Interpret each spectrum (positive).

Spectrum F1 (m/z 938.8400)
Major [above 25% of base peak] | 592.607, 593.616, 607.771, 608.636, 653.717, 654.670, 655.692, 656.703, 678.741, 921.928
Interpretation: Tentative composition C61H110NO5+. The selected precursor is its M+2 isotope peak. Retention 4214 s.

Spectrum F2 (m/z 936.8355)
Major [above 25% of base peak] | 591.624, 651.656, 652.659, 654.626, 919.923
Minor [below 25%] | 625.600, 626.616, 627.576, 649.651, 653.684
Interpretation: Tentative composition C61H110NO5+. Retention 4218 s.

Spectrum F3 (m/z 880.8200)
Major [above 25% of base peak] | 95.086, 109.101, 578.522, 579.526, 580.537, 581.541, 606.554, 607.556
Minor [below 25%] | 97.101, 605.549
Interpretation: Tentative composition C55H108NO6+. The selected precursor is its M+2 isotope peak. Retention 4219 s.

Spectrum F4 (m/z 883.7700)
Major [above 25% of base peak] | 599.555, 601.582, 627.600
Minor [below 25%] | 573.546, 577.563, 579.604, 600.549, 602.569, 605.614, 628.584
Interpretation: The ion is C55H104NaO6+. This scan alone may not settle the call. Retention 4224 s.

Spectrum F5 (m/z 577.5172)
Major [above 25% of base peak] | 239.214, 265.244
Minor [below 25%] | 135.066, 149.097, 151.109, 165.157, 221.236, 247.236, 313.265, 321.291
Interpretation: The ion is C37H69O4+. This scan alone may not settle the call. Some main peaks are unassigned, so the spectrum may be mixed. Retention 4226 s.

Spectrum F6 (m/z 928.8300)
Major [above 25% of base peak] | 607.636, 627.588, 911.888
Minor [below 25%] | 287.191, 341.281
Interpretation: Tentative composition C59H110NO6+. This scan alone may not settle the call. Retention 4230 s.

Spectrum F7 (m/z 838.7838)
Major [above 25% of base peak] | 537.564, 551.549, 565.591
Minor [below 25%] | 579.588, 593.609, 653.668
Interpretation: C52H104NO6+; most likely C52H100O6 as [M+NH4]+. No structure assigned. Confidence 0.79. Retention 4235 s.
Annotated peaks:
- 565.591 C38H77O2+

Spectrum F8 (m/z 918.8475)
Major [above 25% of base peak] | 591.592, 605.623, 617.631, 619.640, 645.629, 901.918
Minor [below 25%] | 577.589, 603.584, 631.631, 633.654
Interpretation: Tentative composition C58H112NO6+. Retention 4245 s.
Annotated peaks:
- 633.654 C43H85O2+
- 619.640 C42H83O2+
- 605.623 C41H81O2+
- 577.589 C39H77O2+

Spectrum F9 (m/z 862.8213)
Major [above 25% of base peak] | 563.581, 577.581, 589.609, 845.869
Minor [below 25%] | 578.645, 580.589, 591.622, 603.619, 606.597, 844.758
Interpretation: Tentative composition C55H108NO5+. This scan alone may not settle the call. Retention 4249 s.

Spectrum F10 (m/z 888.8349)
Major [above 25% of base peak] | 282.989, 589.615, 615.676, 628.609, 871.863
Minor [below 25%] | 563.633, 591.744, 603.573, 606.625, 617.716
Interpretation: Tentative composition C57H110NO5+. Retention 4255 s.

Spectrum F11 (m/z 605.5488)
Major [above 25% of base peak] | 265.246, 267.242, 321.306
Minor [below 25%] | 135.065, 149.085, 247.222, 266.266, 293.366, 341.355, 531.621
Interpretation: Tentative composition C39H73O4+. Some main peaks are unassigned, so the spectrum may be mixed. Retention 4256 s.

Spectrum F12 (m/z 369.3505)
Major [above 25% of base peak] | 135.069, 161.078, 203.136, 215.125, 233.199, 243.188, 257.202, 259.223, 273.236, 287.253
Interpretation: The ion is C27H45+. This scan alone may not settle the call. Some main peaks are unassigned, so the spectrum may be mixed. Retention 4257 s.

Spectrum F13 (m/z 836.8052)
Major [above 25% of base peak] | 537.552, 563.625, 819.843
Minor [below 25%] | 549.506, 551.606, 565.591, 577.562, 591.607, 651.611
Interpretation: Tentative composition C53H106NO5+. This scan alone may not settle the call. Retention 4259 s.

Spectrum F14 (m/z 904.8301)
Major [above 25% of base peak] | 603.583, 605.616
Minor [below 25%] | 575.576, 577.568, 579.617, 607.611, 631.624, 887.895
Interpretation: Tentative composition C57H110NO6+. Retention 4261 s.

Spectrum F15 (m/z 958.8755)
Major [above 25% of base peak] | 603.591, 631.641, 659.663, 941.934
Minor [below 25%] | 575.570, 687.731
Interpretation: The ion is C61H116NO6+. This scan alone may not settle the call. Retention 4262 s.

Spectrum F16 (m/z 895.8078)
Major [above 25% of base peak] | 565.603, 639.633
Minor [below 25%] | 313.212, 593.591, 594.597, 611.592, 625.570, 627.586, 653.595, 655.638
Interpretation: The ion is C59H107O5+. This scan alone may not settle the call. Some main peaks are unassigned, so the spectrum may be mixed. Retention 4264 s.

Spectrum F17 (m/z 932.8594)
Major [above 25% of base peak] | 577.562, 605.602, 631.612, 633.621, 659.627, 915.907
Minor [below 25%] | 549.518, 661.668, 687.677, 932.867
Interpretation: The ion is C59H114NO6+. This scan alone may not settle the call. Retention 4267 s.

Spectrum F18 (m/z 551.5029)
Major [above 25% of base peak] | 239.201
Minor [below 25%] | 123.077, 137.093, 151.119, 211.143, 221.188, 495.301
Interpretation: The ion is C35H67O4+. Class: Glycerolipids. This scan alone may not settle the call. Confidence 0.98. Retention 4276 s.
Annotated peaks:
- 239.201 C15H27O2+

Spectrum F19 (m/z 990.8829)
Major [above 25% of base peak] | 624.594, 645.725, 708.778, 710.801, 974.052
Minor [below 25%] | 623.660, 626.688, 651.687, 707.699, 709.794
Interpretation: Tentative composition C65H116NO5+. This ion alone may not settle the call. Retention 4277 s.

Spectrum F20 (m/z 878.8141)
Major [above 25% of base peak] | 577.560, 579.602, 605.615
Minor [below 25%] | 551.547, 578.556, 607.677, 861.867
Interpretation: Tentative composition C55H108NO6+. This scan alone may not settle the call. Retention 4279 s.

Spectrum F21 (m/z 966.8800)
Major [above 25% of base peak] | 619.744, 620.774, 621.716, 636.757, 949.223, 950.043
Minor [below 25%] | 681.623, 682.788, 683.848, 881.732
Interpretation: Tentative composition C63H116NO5+. This ion alone may not settle the call. Retention 4286 s.

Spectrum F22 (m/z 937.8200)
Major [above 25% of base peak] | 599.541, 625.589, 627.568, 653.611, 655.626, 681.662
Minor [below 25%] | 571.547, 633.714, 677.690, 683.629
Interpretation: Tentative composition C61H109O6+. This scan alone may not settle the call. Retention 4287 s.

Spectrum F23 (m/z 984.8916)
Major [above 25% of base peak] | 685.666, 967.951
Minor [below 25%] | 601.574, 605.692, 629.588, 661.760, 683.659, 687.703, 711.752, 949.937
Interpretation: Tentative composition C63H118NO6+. Retention 4292 s.

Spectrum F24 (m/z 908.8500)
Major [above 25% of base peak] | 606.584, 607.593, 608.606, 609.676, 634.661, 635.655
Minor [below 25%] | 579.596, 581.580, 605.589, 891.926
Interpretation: Tentative composition C57H112NO6+. The selected precursor is its M+2 isotope peak. Retention 4294 s.

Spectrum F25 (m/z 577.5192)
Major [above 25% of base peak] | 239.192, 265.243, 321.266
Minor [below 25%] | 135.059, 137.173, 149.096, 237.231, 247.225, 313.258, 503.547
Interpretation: The ion is C37H69O4+. This scan alone may not settle the call. Some main peaks are unassigned, so the spectrum may be mixed. Retention 4296 s.

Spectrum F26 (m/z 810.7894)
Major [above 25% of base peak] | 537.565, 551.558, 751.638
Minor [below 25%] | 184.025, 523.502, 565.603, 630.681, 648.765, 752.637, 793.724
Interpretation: Tentative composition C51H104NO5+. Retention 4305 s.

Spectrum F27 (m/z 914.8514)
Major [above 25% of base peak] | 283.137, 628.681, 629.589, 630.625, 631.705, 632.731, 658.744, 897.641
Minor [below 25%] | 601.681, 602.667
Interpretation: Tentative composition C59H112NO5+. Retention 4314 s.

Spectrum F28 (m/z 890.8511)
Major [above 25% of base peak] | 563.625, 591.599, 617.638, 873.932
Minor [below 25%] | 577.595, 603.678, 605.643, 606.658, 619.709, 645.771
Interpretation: Tentative composition C57H112NO5+. Retention 4317 s.

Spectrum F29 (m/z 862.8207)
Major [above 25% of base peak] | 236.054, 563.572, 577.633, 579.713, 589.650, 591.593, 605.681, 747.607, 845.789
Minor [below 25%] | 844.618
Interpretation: Tentative composition C55H108NO5+. Retention 4323 s.

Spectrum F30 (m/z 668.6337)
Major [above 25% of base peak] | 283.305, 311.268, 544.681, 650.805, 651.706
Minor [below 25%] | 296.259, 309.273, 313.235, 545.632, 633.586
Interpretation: Tentative composition C45H82NO2+. This scan alone may not settle the call. Some main peaks are unassigned, so the spectrum may be mixed. Retention 4325 s.

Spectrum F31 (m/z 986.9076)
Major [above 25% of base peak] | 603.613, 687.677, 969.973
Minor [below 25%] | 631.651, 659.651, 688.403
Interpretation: Tentative composition C63H120NO6+. Retention 4328 s.

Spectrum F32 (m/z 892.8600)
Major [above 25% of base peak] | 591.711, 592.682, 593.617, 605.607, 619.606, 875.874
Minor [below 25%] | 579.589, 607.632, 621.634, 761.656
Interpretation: Tentative composition C57H112NO5+. The selected precursor is its M+2 isotope peak. Retention 4329 s.

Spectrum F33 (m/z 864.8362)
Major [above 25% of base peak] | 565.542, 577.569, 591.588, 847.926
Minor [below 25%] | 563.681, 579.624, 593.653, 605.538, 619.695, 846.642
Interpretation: Tentative composition C55H110NO5+. This scan alone may not settle the call. Retention 4333 s.

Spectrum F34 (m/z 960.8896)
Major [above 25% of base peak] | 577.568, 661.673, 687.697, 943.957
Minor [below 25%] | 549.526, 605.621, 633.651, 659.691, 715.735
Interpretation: Tentative composition C61H118NO6+. This scan alone may not settle the call. Retention 4334 s.

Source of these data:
Organism or sample type: Homo sapiens
Instrument: LTQ Orbitrap Velos
Preparation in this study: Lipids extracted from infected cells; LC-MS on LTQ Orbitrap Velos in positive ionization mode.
Dose: MOI 5
Treatment: mock infection
Material: cells
Time: 48 h post-infection
Method: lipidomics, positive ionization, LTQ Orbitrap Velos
Strain: 2B4
Project: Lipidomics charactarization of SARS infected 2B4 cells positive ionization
Tags: proteomics
MassIVE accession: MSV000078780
